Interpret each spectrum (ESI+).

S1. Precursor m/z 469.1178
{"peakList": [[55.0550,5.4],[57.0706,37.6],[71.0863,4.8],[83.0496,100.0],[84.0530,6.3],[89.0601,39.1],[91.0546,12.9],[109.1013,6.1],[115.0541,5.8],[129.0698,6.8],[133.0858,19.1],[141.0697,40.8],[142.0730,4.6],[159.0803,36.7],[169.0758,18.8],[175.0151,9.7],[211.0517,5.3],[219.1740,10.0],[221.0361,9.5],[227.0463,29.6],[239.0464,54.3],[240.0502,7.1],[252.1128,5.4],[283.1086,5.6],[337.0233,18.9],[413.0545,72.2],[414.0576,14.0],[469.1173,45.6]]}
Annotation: Low-mass fragments fit 159.0803 C11H11O+, 141.0697 C11H9+, 133.0858 C6H13O3+, 129.0698 C10H9+, 115.0541 C9H7+, 109.1013 C8H13+, 91.0546 C7H7+, 89.0601 C4H9O2+, 83.0496 C5H7O+. Possible markers: 133.0858 (polyethylene glycol unit), 89.0601 (polyethylene glycol unit). Retention 3352 s.

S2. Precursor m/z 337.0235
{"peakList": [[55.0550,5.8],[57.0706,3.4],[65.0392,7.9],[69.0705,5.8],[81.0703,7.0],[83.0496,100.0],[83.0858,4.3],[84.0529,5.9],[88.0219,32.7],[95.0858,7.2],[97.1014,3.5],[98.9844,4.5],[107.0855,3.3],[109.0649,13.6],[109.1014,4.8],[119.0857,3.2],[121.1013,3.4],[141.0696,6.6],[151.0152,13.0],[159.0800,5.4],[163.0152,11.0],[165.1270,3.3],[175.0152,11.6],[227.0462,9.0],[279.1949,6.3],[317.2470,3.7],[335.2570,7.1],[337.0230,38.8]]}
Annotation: Low-mass fragments fit 109.0649 C7H9O+, 95.0858 C7H11+, 83.0496 C5H7O+, 81.0703 C6H9+. Retention 3348 s.

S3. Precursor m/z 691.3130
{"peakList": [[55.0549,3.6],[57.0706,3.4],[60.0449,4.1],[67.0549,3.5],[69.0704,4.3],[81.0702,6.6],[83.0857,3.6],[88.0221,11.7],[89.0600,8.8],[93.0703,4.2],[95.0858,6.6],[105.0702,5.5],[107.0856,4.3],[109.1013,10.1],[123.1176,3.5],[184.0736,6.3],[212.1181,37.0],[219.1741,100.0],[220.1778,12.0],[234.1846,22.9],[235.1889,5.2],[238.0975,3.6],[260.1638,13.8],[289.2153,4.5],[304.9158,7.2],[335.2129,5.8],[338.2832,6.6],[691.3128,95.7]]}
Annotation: Ion C34H54NaO9P2+, likely [M+Na]+ of C34H54O9P2; structure open. Another ion of the same compound would help confirm this. Retention 3346 s.
Peaks:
  69.0704: C5H9+
  81.0702: C6H9+
  93.0703: C7H9+
  95.0858: C7H11+
  105.0702: C8H9+
  107.0856: C8H11+
  109.1013: C8H13+
  219.1741: C15H23O+
  691.3128: C34H54NaO9P2+ precursor

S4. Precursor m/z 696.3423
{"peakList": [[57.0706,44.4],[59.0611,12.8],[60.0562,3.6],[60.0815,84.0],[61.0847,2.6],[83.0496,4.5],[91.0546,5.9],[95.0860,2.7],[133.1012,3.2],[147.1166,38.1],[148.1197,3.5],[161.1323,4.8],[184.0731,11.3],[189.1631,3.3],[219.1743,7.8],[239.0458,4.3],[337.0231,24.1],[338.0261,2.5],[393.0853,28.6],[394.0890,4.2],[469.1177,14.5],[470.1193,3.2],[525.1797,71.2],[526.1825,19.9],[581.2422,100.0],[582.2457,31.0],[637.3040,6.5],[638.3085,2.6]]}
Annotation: Low-mass fragments fit 147.1166 C11H15+, 91.0546 C7H7+. Retention 3350 s.

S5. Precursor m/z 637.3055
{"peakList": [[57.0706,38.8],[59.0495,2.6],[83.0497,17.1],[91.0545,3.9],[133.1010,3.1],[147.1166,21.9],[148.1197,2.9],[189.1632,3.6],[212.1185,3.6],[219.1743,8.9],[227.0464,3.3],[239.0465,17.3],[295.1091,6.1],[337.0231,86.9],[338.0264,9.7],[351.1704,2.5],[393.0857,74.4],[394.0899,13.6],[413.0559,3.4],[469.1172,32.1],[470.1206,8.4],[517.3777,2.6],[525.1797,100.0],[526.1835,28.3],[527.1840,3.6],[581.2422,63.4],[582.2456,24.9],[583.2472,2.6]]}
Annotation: Ion formula probably C33H51O8P2+. Retention 3344 s.
Structure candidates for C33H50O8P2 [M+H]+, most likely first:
  CC(C)(C)c1ccc(OP2(=O)OCC3(CO2)COP(=O)(Oc2ccc(C(C)(C)C)cc2C(C)(C)C)OC3)c(C(C)(C)C)c1 (0.34)
  other (0.66)
Peaks:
  57.0706: C4H9+
  83.0497: C5H7O+
  147.1166: C11H15+
  219.1743: C15H23O+
  239.0465: C11H12O4P+
  295.1091: C15H20O4P+
  337.0231: C11H15O8P2+
  393.0857: C15H23O8P2+
  469.1172: C21H27O8P2+ loss of C12H24
  525.1797: C25H35O8P2+ loss of C8H16
  581.2422: C29H43O8P2+ loss of C4H8

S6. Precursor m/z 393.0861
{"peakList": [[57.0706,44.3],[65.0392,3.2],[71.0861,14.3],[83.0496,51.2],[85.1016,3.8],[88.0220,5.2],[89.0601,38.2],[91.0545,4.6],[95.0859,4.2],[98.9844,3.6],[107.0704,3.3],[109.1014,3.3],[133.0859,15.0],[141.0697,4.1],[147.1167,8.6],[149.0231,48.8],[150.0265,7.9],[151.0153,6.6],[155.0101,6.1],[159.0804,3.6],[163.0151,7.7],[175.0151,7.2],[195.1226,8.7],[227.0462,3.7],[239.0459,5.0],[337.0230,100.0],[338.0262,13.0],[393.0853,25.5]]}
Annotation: Neutral losses: C4H8 to 337.0230. Low-mass fragments fit 149.0231 C8H5O3+, 147.1167 C11H15+, 133.0859 C6H13O3+, 89.0601 C4H9O2+, 83.0496 C5H7O+, 71.0861 C5H11+. Possible markers: 149.0231 (phthalate), 133.0859 (polyethylene glycol unit), 89.0601 (polyethylene glycol unit). Retention 3349 s.

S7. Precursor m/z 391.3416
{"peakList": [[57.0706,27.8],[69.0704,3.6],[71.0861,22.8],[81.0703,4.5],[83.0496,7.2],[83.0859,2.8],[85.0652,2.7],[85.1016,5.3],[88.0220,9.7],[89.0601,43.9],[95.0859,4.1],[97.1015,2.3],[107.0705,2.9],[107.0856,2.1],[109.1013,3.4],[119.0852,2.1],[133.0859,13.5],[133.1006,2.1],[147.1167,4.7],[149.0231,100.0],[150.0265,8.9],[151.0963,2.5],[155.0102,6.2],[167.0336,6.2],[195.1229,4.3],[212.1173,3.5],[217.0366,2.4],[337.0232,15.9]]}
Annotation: Ion formula probably C22H47O5+. Retention 3347 s.

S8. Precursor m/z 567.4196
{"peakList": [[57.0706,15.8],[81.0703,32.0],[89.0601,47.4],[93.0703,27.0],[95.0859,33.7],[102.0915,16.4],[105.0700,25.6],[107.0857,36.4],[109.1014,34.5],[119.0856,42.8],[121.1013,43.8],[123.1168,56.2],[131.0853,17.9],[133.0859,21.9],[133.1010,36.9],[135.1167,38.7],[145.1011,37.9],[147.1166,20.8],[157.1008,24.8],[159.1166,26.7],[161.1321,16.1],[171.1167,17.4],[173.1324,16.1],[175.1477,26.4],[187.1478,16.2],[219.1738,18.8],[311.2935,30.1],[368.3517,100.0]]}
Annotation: Ion C40H55O2+, likely [M+H]+ of C40H54O2; structure open. Retention 3351 s.
Peaks:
  57.0706: C4H9+
  81.0703: C6H9+
  93.0703: C7H9+
  95.0859: C7H11+
  105.0700: C8H9+
  107.0857: C8H11+
  109.1014: C8H13+
  119.0856: C9H11+
  121.1013: C9H13+
  123.1168: C9H15+
  131.0853: C10H11+
  133.1010: C10H13+
  135.1167: C10H15+
  145.1011: C11H13+
  147.1166: C11H15+
  157.1008: C12H13+
  159.1166: C12H15+
  161.1321: C12H17+
  171.1167: C13H15+
  173.1324: C13H17+
  175.1477: C13H19+
  187.1478: C14H19+
  219.1738: C15H23O+

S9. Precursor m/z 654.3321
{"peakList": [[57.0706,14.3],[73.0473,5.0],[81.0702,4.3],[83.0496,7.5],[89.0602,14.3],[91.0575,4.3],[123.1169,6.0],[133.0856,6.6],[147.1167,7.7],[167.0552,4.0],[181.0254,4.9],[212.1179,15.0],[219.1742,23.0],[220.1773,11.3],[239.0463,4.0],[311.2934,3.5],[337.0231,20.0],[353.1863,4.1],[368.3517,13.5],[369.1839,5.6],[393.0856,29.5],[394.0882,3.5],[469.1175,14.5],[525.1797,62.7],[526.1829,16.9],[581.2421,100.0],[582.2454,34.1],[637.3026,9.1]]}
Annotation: Ion C33H54NO8P2+, likely [M+NH4]+ of C33H50O8P2; structure open. Retention 3344 s.
Structure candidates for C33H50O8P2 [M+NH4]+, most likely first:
  CC(C)(C)c1ccc(OP2(=O)OCC3(CO2)COP(=O)(Oc2ccc(C(C)(C)C)cc2C(C)(C)C)OC3)c(C(C)(C)C)c1 (0.27)
  other (0.73)
Peaks:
  57.0706: C4H9+
  81.0702: C6H9+
  83.0496: C5H7O+
  123.1169: C9H15+
  147.1167: C11H15+
  181.0254: C5H10O5P+
  219.1742: C15H23O+
  337.0231: C11H15O8P2+
  368.3517: C23H46NO2+
  369.1839: C19H30O5P+
  393.0856: C15H23O8P2+
  469.1175: C21H27O8P2+ loss of C12H27N
  525.1797: C25H35O8P2+ loss of C8H19N
  581.2421: C29H43O8P2+ loss of C4H11N

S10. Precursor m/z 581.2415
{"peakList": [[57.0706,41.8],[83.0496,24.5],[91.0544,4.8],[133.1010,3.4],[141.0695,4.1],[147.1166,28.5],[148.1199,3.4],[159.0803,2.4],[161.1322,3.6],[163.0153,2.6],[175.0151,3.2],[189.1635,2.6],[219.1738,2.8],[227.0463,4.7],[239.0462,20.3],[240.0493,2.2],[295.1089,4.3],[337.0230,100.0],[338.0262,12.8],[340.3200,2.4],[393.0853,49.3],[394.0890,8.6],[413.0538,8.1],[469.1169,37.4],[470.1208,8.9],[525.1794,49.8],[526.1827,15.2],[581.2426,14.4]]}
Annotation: Neutral losses: C4H8 to 525.1794. Low-mass fragments fit 147.1166 C11H15+, 83.0496 C5H7O+. Retention 3350 s.

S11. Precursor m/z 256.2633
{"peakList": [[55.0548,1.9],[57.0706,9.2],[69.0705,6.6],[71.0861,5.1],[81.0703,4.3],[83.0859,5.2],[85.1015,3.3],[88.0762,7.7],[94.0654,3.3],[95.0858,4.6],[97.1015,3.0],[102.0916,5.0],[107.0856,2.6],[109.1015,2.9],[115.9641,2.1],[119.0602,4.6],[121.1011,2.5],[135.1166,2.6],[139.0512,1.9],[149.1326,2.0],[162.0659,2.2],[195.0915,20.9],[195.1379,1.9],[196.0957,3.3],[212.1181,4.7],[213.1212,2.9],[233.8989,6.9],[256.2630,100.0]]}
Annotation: Ion C16H34NO+, likely [M+H]+ of C16H33NO; structure open. Retention 3344 s.
Peaks:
  55.0548: C4H7+
  57.0706: C4H9+ loss of C12H25NO
  69.0705: C5H9+ loss of C11H25NO
  71.0861: C5H11+ loss of C11H23NO
  81.0703: C6H9+ loss of C10H25NO
  83.0859: C6H11+ loss of C10H23NO
  85.1015: C6H13+ loss of C10H21NO
  88.0762: C4H10NO+ loss of C12H24
  95.0858: C7H11+ loss of C9H23NO
  97.1015: C7H13+ loss of C9H21NO
  102.0916: C5H12NO+ loss of C11H22
  107.0856: C8H11+ loss of C8H23NO
  109.1015: C8H13+ loss of C8H21NO
  121.1011: C9H13+ loss of C7H21NO
  135.1166: C10H15+ loss of C6H19NO
  256.2630: C16H34NO+ precursor

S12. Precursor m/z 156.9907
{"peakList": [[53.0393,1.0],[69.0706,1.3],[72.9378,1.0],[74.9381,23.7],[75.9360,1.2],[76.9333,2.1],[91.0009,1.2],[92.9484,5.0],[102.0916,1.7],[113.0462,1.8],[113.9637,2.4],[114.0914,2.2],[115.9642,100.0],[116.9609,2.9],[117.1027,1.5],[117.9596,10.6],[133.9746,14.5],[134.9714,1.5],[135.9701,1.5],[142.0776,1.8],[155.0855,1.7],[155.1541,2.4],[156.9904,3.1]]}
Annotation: Likely inorganic or metal-containing ion. Retention 3343 s.

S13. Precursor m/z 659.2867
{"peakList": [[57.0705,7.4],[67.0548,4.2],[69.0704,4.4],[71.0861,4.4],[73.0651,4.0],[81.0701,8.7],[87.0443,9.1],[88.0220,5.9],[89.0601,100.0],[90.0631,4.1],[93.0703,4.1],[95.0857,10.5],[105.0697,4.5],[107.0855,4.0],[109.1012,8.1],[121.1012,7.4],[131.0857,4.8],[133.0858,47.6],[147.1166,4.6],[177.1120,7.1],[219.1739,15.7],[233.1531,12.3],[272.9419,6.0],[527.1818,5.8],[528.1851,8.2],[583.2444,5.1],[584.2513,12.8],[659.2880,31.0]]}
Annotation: Ion formula probably C33H50NaO8P2+. Another ion of the same compound would help confirm this. Retention 3347 s.
Peaks:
  57.0705: C4H9+
  67.0548: C5H7+
  69.0704: C5H9+
  71.0861: C5H11+
  81.0701: C6H9+
  87.0443: C4H7O2+
  93.0703: C7H9+
  95.0857: C7H11+
  105.0697: C8H9+
  107.0855: C8H11+
  109.1012: C8H13+
  121.1012: C9H13+
  131.0857: C10H11+
  147.1166: C11H15+
  219.1739: C15H23O+
  233.1531: C15H21O2+
  659.2880: C33H50NaO8P2+ precursor

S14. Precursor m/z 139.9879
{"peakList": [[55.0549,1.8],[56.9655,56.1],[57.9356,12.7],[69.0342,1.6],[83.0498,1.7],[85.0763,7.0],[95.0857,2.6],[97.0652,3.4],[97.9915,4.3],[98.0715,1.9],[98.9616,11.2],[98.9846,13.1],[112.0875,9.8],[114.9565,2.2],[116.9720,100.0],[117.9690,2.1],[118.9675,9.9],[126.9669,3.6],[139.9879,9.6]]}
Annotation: Likely inorganic or metal-containing ion. Retention 3344 s.

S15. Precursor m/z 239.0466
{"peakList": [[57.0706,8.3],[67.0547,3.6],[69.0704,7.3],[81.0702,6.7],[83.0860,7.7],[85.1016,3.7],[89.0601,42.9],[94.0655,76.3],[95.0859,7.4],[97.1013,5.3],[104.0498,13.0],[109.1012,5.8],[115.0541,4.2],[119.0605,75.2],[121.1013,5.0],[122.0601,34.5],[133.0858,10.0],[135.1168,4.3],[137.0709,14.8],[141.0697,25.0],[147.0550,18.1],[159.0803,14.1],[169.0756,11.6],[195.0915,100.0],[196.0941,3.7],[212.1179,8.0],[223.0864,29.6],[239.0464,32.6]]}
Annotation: Neutral losses: HPO3 to 159.0803, H3PO4 to 141.0697. Low-mass fragments fit 159.0803 C11H11O+, 147.0550 C8H7N2O+, 141.0697 C11H9+, 137.0709 C7H9N2O+, 95.0859 C7H11+, 81.0702 C6H9+, 69.0704 C5H9+. Retention 3351 s.

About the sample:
Species: Nelumbo nucifera
Mass spectrometer: Q Exactive
Study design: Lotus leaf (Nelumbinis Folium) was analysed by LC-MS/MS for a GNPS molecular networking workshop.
Run details: method: Q Exactive; material: leaf
Dataset: Workshop molecular network
Tags: Lotus leaf (Nelumbinis Folium), GNPS
